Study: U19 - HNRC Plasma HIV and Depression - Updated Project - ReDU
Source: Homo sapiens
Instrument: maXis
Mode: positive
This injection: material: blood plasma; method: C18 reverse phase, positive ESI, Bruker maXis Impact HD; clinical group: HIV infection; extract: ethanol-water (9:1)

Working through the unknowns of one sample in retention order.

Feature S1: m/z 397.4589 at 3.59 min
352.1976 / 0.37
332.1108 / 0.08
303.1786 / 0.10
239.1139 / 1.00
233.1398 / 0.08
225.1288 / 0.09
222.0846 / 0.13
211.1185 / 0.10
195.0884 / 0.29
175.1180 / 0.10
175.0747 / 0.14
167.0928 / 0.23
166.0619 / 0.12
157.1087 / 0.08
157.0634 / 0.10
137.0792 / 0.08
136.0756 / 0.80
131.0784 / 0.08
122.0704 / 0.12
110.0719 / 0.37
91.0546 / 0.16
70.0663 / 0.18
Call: Fragments with one fitting formula: 167.0928 C7H11N4O+, 157.1087 C6H13N4O+, 136.0756 C8H10NO+, 91.0546 C7H7+. Possible markers: 136.0756 (tyrosine immonium), 91.0546 (benzyl or tropylium).

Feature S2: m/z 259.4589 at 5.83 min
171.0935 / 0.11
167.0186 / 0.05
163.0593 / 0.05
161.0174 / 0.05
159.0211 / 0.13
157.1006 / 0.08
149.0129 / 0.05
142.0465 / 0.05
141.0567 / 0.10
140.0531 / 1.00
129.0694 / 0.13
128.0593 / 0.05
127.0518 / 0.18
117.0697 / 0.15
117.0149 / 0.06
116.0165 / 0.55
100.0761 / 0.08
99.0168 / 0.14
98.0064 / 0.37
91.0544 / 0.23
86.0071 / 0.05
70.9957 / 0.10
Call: Not annotated.

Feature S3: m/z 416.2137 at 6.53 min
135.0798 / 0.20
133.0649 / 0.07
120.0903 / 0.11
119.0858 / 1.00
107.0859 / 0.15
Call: Best ion formula, uncertain: C17H30N5O7+. The call may need more than this one scan.
Peak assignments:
- 107.0859 C8H11+
- 119.0858 C9H11+
- 133.0649 C9H9O+
- 135.0798 C9H11O+
